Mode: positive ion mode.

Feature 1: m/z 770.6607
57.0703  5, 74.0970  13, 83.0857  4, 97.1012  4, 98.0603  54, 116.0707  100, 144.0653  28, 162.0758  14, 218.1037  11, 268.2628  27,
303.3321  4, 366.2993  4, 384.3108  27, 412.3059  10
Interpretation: Low-mass fragments fit 144.0653 C6H10NO3+, 116.0707 C5H10NO2+, 98.0603 C5H8NO+. No formula scored well. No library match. Elutes at 398 s.

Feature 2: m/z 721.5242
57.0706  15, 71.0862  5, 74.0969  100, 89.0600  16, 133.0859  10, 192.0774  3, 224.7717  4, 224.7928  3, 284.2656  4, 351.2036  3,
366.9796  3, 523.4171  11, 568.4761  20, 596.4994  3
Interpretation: Low-mass fragments fit 133.0859 C6H13O3+, 89.0600 C4H9O2+, 74.0969 C4H12N+. No formula scored well. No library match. Elutes at 401 s.

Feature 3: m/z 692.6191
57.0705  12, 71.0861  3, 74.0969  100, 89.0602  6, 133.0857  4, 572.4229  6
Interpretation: Low-mass fragments fit 89.0602 C4H9O2+, 74.0969 C4H12N+. Candidate ion formulas, none certain: C43H82NO5+ (score 0.69, explains 46%). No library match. Elutes at 405 s.

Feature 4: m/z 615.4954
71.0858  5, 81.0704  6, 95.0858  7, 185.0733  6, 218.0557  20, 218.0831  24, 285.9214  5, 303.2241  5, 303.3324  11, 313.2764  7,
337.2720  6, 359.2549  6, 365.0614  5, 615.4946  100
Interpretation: Main product ions: 359.2549 C21H36NaO3+, 95.0858 C7H11+. Tentative composition C37H68NaO5+. Elutes at 406 s.

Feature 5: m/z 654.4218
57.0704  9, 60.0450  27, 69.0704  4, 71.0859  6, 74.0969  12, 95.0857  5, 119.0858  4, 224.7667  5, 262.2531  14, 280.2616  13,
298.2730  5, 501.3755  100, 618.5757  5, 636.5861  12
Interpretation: Low-mass fragments fit 74.0969 C4H12N+, 71.0859 C5H11+, 57.0704 C4H9+. No formula scored well. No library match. Elutes at 420 s.

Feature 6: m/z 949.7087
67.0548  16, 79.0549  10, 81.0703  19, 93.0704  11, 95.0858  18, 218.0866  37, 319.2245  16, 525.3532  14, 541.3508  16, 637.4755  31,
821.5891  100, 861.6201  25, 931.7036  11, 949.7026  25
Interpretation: Low-mass fragments fit 95.0858 C7H11+, 81.0703 C6H9+. No formula scored well. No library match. Elutes at 421 s.

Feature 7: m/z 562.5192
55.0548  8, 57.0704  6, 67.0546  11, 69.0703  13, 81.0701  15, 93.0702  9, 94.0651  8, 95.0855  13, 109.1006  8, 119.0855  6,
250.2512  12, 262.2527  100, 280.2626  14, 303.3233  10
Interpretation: Fragment formulas: 262.2527 C18H32N+, 95.0855 C7H11+, 81.0701 C6H9+. A weak lead: Cer 36:3;O2, C36H67NO3, [M+H]+. Confidence 0.59. Elutes at 430 s.

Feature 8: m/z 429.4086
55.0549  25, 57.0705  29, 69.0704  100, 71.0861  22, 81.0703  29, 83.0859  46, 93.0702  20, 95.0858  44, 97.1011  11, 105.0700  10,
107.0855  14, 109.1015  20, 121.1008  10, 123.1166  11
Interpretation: Fragments: 95.0858 C7H11+, 83.0859 C6H11+, 81.0703 C6H9+, 69.0704 C5H9+. Likely formula C30H52O ([M+H]+, ion C30H53O+). Confidence 0.85. Elutes at 432 s.

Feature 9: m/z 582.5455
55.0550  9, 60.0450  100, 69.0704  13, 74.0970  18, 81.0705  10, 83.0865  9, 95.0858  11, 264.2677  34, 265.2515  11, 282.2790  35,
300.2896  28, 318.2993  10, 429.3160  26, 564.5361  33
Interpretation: Mass differences fit H2O to 564.5361. Main product ions: 564.5361 C36H70NO3+, 300.2896 C18H38NO2+, 282.2790 C18H36NO+, 74.0970 C4H12N+, 69.0704 C5H9+, 60.0450 C2H6NO+. A weak lead: Cer 36:1;O3, C36H71NO4, [M+H]+. Confidence 0.60. Elutes at 435 s.

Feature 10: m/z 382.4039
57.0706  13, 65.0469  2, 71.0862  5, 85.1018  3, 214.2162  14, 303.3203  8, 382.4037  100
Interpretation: Fragments: 214.2162 C13H28NO+, 71.0862 C5H11+, 57.0706 C4H9+. Likely formula C25H51NO ([M+H]+, ion C25H52NO+). Confidence 0.89. Elutes at 438 s.
Possible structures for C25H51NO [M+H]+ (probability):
- N,N-didodecylformamide, CCCCCCCCCCCCN(C=O)CCCCCCCCCCCC, p=0.21
- other, p=0.79

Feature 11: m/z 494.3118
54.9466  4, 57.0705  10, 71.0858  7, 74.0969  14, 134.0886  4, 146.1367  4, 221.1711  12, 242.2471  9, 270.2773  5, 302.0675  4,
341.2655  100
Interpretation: Low-mass fragments fit 74.0969 C4H12N+, 71.0858 C5H11+. No formula scored well. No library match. Elutes at 440 s.

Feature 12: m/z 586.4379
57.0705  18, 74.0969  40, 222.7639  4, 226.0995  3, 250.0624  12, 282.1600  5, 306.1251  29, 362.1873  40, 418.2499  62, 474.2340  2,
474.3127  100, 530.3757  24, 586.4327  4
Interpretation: Mass differences fit C4H8 to 530.3757. Low-mass fragments fit 74.0969 C4H12N+. No formula scored well. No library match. Elutes at 443 s.

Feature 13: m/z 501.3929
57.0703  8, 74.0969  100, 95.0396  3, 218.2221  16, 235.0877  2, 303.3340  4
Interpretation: Low-mass fragments fit 74.0969 C4H12N+, 57.0703 C4H9+. No formula scored well. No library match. Elutes at 445 s.

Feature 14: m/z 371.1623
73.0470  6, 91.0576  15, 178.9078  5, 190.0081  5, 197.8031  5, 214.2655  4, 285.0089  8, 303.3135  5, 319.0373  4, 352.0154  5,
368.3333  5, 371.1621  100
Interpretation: Reads as siloxane background ion. A better scan would help confirm this. Confidence 0.93. Elutes at 447 s.

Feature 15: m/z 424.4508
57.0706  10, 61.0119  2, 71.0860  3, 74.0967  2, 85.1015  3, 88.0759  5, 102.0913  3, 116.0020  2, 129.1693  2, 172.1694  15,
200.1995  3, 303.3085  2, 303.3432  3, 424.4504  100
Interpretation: Main product ions: 172.1694 C10H22NO+, 88.0759 C4H10NO+, 57.0706 C4H9+. Tentatively N-octadecyldecanamide, CCCCCCCCCCCCCCCCCCNC(=O)CCCCCCCCC or a related isomer (C28H57NO, [M+H]+). Confidence 0.50. Elutes at 459 s.
Possible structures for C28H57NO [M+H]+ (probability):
- N-octadecyldecanamide, CCCCCCCCCCCCCCCCCCNC(=O)CCCCCCCCC, p=0.34
- other, p=0.66

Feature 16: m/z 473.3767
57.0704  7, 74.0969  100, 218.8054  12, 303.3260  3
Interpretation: Low-mass fragments fit 74.0969 C4H12N+, 57.0704 C4H9+. Candidate ion formulas, none certain: C26H53N2O3S+ (score 0.26, explains 51%). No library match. Elutes at 477 s.

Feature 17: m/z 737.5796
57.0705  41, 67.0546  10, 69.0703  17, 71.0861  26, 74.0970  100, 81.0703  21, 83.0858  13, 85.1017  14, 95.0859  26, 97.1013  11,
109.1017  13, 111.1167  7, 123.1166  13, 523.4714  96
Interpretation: Fragment formulas: 523.4714 C33H63O4+, 74.0970 C4H12N+, 71.0861 C5H11+, 57.0705 C4H9+. A weak lead: PE 34:0, C39H78NO8P, [M+NH4]+. Confidence 0.58. Elutes at 478 s.

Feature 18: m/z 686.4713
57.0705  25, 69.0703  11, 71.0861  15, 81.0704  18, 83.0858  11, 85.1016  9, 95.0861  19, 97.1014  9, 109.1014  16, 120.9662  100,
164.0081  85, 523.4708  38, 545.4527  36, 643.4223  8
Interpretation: Mass differences fit C2H8NO4P to 545.4527. Assigned ions: 164.0081 C2H8NNaO4P+, 95.0861 C7H11+, 81.0704 C6H9+, 57.0705 C4H9+. Composition C35H70NNaO8P+; not identified further. Likely class: Glycerophospholipids. Confidence 0.97. Elutes at 478 s.

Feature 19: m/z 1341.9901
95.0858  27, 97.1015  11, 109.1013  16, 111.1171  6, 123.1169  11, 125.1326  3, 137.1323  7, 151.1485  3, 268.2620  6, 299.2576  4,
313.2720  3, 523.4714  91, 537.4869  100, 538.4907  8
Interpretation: Low-mass fragments fit 137.1323 C10H17+, 123.1169 C9H15+, 109.1013 C8H13+, 97.1015 C7H13+, 95.0858 C7H11+. No formula scored well. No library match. Elutes at 480 s.

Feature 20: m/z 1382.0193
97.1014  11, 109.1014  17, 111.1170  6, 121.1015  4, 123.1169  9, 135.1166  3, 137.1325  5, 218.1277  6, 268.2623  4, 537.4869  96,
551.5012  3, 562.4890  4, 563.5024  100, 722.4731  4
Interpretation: Low-mass fragments fit 123.1169 C9H15+, 111.1170 C8H15+, 109.1014 C8H13+, 97.1014 C7H13+. No formula scored well. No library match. Elutes at 480 s.

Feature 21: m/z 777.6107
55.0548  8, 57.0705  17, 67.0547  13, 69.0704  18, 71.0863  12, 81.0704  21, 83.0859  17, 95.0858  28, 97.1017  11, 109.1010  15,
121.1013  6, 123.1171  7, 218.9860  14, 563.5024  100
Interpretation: Likely the lipid PE 37:1 (C42H82NO8P, [M+NH4]+). Confidence 0.75. Elutes at 481 s.

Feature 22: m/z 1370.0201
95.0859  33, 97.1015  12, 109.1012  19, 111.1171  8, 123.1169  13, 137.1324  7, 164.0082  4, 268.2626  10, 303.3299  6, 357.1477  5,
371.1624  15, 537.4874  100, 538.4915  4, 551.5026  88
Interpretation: Low-mass fragments fit 123.1169 C9H15+, 111.1171 C8H15+, 109.1012 C8H13+, 97.1015 C7H13+, 95.0859 C7H11+. No formula scored well. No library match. Elutes at 481 s.

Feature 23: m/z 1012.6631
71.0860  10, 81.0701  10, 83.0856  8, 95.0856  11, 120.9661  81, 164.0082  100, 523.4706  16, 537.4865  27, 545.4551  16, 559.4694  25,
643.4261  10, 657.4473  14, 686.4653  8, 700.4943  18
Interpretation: Low-mass fragments fit 95.0856 C7H11+, 83.0856 C6H11+, 81.0701 C6H9+, 71.0860 C5H11+. No formula scored well. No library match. Elutes at 481 s.

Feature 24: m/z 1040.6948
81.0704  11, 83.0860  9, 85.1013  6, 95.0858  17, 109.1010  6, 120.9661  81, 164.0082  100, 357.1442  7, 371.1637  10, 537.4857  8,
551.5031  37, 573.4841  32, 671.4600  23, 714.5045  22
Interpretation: Low-mass fragments fit 109.1010 C8H13+, 95.0858 C7H11+, 85.1013 C6H13+, 83.0860 C6H11+, 81.0704 C6H9+. No formula scored well. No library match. Elutes at 483 s.

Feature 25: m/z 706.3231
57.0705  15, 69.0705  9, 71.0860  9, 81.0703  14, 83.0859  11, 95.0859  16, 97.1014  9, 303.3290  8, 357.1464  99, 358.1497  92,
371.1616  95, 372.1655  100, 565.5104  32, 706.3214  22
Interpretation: Low-mass fragments fit 97.1014 C7H13+, 95.0859 C7H11+, 83.0859 C6H11+, 81.0703 C6H9+, 71.0860 C5H11+. Candidate ion formulas, none certain: C30H53NNaO16+ (score 0.18, explains 72%). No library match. Elutes at 485 s.

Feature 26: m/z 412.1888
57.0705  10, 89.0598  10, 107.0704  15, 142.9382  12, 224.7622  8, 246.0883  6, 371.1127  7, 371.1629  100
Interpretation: Low-mass fragments fit 107.0704 C4H11O3+, 89.0598 C4H9O2+. No formula scored well. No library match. Elutes at 487 s.

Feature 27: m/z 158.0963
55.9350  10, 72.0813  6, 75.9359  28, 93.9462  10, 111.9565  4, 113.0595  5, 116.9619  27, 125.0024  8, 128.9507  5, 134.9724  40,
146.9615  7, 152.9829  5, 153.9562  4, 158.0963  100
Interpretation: No formula scored well. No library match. Elutes at 490 s.

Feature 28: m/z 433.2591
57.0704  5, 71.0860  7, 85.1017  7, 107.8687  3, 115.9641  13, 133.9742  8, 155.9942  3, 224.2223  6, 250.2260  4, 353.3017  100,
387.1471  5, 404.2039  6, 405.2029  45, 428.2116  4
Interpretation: Tentative composition C20H42NaO6S+. This ion alone may not settle the call. Elutes at 491 s.

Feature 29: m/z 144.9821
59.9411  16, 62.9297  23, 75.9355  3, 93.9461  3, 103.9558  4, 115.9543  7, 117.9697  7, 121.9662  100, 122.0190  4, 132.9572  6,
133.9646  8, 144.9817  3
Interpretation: Reads as inorganic or metal-containing ion. Confidence 0.80. Elutes at 495 s.

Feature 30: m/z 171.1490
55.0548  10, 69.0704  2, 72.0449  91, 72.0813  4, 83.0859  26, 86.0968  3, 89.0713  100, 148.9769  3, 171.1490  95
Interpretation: Fragment formulas: 89.0713 C3H9N2O+, 83.0859 C6H11+, 72.0449 C3H6NO+, 55.0548 C4H7+. Likely formula C9H18N2O ([M+H]+, ion C9H19N2O+). Confidence 0.90. Elutes at 552 s.
Possible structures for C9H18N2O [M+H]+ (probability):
- 3-Cyclohexyl-1,1-dimethylurea, CN(C)C(=O)NC1CCCCC1, p=0.28
- other, p=0.72

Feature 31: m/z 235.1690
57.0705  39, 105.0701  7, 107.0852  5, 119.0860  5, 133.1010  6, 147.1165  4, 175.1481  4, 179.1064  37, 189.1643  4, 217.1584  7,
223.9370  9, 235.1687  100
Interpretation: Mass differences fit H2O to 217.1584, CH2O2 to 189.1643, C4H8 to 179.1064, C2H4O2 to 175.1481. Assigned ions: 179.1064 C11H15O2+, 57.0705 C4H9+. Tentatively 3,5-Ditert-butyl-4-hydroxybenzaldehyde, CC(C)(C)c1cc(C=O)cc(C(C)(C)C)c1O or a related isomer (C15H22O2, [M+H]+). Confidence 0.55. Elutes at 597 s.
Possible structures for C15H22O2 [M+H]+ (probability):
- 3,5-Ditert-butyl-4-hydroxybenzaldehyde, CC(C)(C)c1cc(C=O)cc(C(C)(C)C)c1O, p=0.42
- 3,5-Di-tert-butylsalicylaldehyde, CC(C)(C)c1cc(C=O)c(O)c(C(C)(C)C)c1, p=0.06
- other, p=0.52

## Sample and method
Organism or sample type: Streptomyces sp.
Instrument: Q Exactive HF
Title: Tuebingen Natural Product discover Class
Tags: Natural compounds, Streptomyces
Repository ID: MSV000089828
